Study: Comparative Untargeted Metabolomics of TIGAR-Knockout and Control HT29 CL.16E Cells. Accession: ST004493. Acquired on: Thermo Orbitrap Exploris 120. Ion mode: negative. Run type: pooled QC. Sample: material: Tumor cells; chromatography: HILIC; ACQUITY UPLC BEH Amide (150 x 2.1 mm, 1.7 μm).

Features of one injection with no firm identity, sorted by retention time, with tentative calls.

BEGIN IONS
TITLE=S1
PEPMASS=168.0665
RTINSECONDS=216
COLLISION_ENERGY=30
132.868 999
168.067 988 C8H10NO3- precursor
41.999 893 CNO- (C7H10O2 lost)
124.077 686 C7H10NO- (CO2 lost)
112.041 613 C5H6NO2- (C3H4O lost)
123.057 544
98.025 475 C4H4NO2- (C4H6O lost)
140.071 420 C7H10NO2- (CO lost)
123.035 408
125.035 388
121.030 364 C7H5O2- (CH5NO lost)
76.970 340
110.025 337 C5H4NO2- (C3H6O lost)
80.965 336
96.045 331 C5H6NO- (C3H4O2 lost)
82.029 319 C4H4NO- (C4H6O2 lost)
78.959 304
68.922 270
51.920 264
END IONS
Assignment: Ion formula probably C8H10NO3-.

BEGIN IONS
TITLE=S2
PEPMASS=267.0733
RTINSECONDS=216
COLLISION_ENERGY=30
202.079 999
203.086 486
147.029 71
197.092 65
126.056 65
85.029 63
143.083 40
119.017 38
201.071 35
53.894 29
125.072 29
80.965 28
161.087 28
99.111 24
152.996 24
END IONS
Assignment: Low-mass fragments fit 126.056 C6H8NO2-, 85.029 C4H5O2-. No formula scored well. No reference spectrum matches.

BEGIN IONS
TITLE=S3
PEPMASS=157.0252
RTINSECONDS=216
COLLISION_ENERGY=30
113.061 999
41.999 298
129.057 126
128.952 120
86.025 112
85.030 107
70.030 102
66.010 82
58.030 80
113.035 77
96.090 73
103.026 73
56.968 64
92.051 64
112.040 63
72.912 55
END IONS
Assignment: Ion formula C5H5N2O4-; adduct and structure open.

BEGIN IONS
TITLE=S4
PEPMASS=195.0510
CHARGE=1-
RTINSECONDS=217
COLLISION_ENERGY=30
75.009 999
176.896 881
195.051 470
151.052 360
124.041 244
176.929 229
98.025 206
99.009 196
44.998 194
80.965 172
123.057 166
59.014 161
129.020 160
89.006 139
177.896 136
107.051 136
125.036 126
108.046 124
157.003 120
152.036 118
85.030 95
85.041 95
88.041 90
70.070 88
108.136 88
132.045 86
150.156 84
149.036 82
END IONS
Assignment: Tentatively Gluconic acid, O=C(O)C(O)C(O)C(O)C(O)CO or a related isomer (C6H12O7, [M-H]-). The spectrum may be mixed.

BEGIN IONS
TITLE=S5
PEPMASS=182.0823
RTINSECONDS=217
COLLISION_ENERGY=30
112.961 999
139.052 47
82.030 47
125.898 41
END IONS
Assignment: Ion formula probably C9H12NO3-. Much of the strong signal is not assigned to this ion.

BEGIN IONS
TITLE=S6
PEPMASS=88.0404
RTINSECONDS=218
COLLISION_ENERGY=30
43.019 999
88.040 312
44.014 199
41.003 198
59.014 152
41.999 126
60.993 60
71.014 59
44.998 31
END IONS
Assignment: Losses from the precursor: CH3NO to 43.019. Low-mass fragments fit 71.014 C3H3O2-, 59.014 C2H3O2-, 43.019 C2H3O-, 41.003 C2HO-. No formula scored well. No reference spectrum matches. The spectrum may be mixed.

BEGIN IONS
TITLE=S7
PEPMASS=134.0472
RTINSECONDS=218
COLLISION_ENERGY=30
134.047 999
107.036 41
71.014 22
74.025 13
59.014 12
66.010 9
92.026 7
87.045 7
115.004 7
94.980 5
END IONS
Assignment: Ion formula C5H4N5-; adduct and structure open.

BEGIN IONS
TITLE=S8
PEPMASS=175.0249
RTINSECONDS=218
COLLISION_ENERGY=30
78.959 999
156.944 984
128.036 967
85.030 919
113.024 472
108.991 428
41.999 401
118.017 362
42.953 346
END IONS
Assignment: Ion formula probably C6H7O6-. Much of the strong signal is not assigned to this ion.

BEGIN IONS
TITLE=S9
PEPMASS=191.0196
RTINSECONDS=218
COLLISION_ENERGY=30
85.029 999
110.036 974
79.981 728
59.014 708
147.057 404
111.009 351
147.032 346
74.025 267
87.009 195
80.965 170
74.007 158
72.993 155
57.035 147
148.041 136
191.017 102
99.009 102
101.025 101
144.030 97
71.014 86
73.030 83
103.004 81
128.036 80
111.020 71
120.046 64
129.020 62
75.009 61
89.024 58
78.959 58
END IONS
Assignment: Ion formula C6H7O7-; adduct and structure open. The spectrum may be mixed.

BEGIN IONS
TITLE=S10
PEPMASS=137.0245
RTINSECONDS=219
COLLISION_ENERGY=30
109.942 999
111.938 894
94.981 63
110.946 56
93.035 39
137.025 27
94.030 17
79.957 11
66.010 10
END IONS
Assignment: Ion C7H5O3-, likely [M-H]- of C7H6O3; structure open. Much of the strong signal is not assigned to this ion. The spectrum may be mixed.

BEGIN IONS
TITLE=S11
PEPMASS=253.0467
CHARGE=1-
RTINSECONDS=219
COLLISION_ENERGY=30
202.079 999
225.052 750 C9H9N2O5- (CO lost)
125.036 623 C5H5N2O2- (C5H4O4 lost)
203.086 522
139.052 390 C6H7N2O2- (C4H2O4 lost)
137.072 288 C7H9N2O- (C3O5 lost)
165.067 251 C8H9N2O2- (C2O4 lost)
178.015 190
181.062 147 C8H9N2O3- (C2O3 lost)
147.056 145 C8H7N2O- (C2H2O5 lost)
97.041 131 C4H5N2O- (C6H4O5 lost)
74.025 106 C2H4NO2- (C8H5NO4 lost)
253.047 93 C10H9N2O6- precursor
109.041 89 C5H5N2O- (C5H4O5 lost)
163.052 73 C8H7N2O2- (C2H2O4 lost)
138.056 73 C7H8NO2- (C3HNO4 lost)
124.041 72 C6H6NO2- (C4H3NO4 lost)
209.056 70 C9H9N2O4- (CO2 lost)
57.976 65
100.004 57 C3H2NO3- (C7H7NO3 lost)
99.009 56 C4H3O3- (C6H6N2O3 lost)
151.052 54 C7H7N2O2- (C3H2O4 lost)
201.071 54
153.031 46 C6H5N2O3- (C4H4O3 lost)
191.047 41 C9H7N2O3- (CH2O3 lost)
80.965 37
152.035 34
96.046 34
END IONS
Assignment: Ion C10H9N2O6-, likely [M-H]- of C10H10N2O6; structure open. Likely class: Carboxylic acids and derivatives.

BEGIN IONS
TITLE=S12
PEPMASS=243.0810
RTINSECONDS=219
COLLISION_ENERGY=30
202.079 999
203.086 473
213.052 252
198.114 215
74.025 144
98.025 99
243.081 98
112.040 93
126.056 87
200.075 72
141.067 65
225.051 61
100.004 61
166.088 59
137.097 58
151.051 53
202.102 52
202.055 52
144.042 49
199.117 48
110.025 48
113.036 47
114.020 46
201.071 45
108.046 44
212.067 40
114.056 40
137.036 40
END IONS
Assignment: Low-mass fragments fit 151.051 C7H7N2O2-, 137.097 C9H13O-, 126.056 C6H8NO2-, 112.040 C5H6NO2-, 100.004 C3H2NO3-, 98.025 C4H4NO2-, 74.025 C2H4NO2-. No formula scored well. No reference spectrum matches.

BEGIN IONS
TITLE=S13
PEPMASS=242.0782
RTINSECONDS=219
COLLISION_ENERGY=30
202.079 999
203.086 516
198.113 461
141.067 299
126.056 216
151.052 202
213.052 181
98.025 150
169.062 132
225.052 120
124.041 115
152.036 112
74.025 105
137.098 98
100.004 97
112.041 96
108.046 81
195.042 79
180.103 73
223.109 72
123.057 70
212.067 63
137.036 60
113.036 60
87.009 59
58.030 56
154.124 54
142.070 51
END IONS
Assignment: Low-mass fragments fit 141.067 C6H9N2O2-, 126.056 C6H8NO2-, 124.041 C6H6NO2-, 113.036 C4H5N2O2-, 112.041 C5H6NO2-, 108.046 C6H6NO-, 100.004 C3H2NO3-, 98.025 C4H4NO2-, 87.009 C3H3O3-, 74.025 C2H4NO2-, 58.030 C2H4NO-. No formula scored well. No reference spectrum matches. The spectrum may be mixed.

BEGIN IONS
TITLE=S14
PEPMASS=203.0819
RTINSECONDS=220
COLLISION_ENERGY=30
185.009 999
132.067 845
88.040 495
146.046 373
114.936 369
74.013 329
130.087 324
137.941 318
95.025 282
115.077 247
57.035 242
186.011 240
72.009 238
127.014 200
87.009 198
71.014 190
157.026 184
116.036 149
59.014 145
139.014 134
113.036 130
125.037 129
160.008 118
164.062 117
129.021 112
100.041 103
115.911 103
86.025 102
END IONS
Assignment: Low-mass fragments fit 146.046 C5H8NO4-, 132.067 C5H10NO3-, 113.036 C4H5N2O2-, 100.041 C4H6NO2-, 95.025 C4H3N2O-, 88.040 C3H6NO2-, 86.025 C3H4NO2-, 72.009 C2H2NO2-, 71.014 C3H3O2-, 59.014 C2H3O2-, 57.035 C3H5O-. No formula scored well. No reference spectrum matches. The spectrum may be mixed.

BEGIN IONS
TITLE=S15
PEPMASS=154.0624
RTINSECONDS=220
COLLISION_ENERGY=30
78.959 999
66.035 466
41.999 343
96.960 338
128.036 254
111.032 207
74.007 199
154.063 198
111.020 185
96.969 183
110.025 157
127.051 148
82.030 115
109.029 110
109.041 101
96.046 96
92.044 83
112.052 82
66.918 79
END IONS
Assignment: Ion formula C6H8N3O2-; adduct and structure open.

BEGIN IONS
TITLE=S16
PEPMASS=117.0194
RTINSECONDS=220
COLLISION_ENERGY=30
74.025 999
73.029 733 C3H5O2- (CO2 lost)
59.014 454 C2H3O2- (C2H2O2 lost)
117.019 444 C4H5O4- precursor
71.014 386 C3H3O2- (CH2O2 lost)
98.025 309
72.046 187
99.009 133 C4H3O3- (H2O lost)
41.999 107
89.024 78 C3H5O3- (CO lost)
87.009 77 C3H3O3- (CH2O lost)
44.998 73 CHO2- (C3H4O2 lost)
99.926 71
72.993 57 C2HO3- (C2H4O lost)
75.028 50
99.029 48
71.050 47
44.014 47
END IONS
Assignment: Ion formula C4H5O4-; adduct and structure open. The spectrum may be mixed.

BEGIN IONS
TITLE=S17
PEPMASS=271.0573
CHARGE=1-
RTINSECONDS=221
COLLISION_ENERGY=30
202.079 999
165.067 848 C8H9N2O2- (C2H2O5 lost)
225.051 676 C9H9N2O5- (CH2O2 lost)
181.062 570 C8H9N2O3- (C2H2O4 lost)
203.086 488
143.046 424 C5H7N2O3- (C5H4O4 lost)
155.083 409 C7H11N2O2- (C3O5 lost)
125.036 299 C5H5N2O2- (C5H6O5 lost)
137.072 287 C7H9N2O- (C3H2O6 lost)
96.045 230 C5H6NO- (C5H5NO6 lost)
74.025 228 C2H4NO2- (C8H7NO5 lost)
152.035 225 C7H6NO3- (C3H5NO4 lost)
112.077 220
108.045 189 C6H6NO- (C4H5NO6 lost)
209.057 188 C9H9N2O4- (CH2O3 lost)
100.004 187 C3H2NO3- (C7H9NO4 lost)
253.047 174 C10H9N2O6- (H2O lost)
99.056 171 C4H7N2O- (C6H4O6 lost)
122.061 161 C7H8NO- (C3H3NO6 lost)
140.072 155 C7H10NO2- (C3HNO5 lost)
151.051 153 C7H7N2O2- (C3H4O5 lost)
126.056 151 C6H8NO2- (C4H3NO5 lost)
124.041 147 C6H6NO2- (C4H5NO5 lost)
147.056 145 C8H7N2O- (C2H4O6 lost)
191.046 145 C9H7N2O3- (CH4O4 lost)
112.040 140 C5H6NO2- (C5H5NO5 lost)
179.046 136 C8H7N2O3- (C2H4O4 lost)
127.051 132 C5H7N2O2- (C5H4O5 lost)
END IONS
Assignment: Ion formula C10H11N2O7-; adduct and structure open. Likely class: Carboxylic acids and derivatives.

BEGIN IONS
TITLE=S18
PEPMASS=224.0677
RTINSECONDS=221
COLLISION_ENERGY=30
181.098 999
113.036 501 C4H5N2O2- (C5H5NO2 lost)
82.030 386 C4H4NO- (C5H6N2O3 lost)
202.079 244
153.067 161 C7H9N2O2- (C2HNO2 lost)
137.072 156 C7H9N2O- (C2HNO3 lost)
180.078 130 C8H10N3O2- (CO2 lost)
203.086 129
99.057 116 C4H7N2O- (C5H3NO3 lost)
97.041 103 C4H5N2O- (C5H5NO3 lost)
126.056 102 C6H8NO2- (C3H2N2O2 lost)
112.041 81 C5H6NO2- (C4H4N2O2 lost)
162.067 75 C8H8N3O- (CH2O3 lost)
66.035 63 C4H4N- (C5H6N2O4 lost)
149.035 62 C7H5N2O2- (C2H5NO2 lost)
143.046 61 C5H7N2O3- (C4H3NO lost)
125.036 59 C5H5N2O2- (C4H5NO2 lost)
96.046 53 C5H6NO- (C4H4N2O3 lost)
74.025 51 C2H4NO2- (C7H6N2O2 lost)
139.052 50 C6H7N2O2- (C3H3NO2 lost)
110.025 43 C5H4NO2- (C4H6N2O2 lost)
98.025 40 C4H4NO2- (C5H6N2O2 lost)
181.063 35
152.035 29
127.051 28
114.056 26
151.051 26
109.041 25
END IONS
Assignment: Ion C9H10N3O4-, likely [M-H]- of C9H11N3O4; structure open.

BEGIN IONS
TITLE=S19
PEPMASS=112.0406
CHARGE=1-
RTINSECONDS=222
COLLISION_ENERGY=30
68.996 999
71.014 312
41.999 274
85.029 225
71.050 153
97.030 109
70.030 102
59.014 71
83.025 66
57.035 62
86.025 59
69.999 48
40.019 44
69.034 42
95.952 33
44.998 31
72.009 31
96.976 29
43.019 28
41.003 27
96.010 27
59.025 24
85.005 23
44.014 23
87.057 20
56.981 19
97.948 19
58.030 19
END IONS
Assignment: Ion C5H6NO2-, likely [M-H]- of C5H7NO2; structure open. Much of the strong signal is not assigned to this ion.
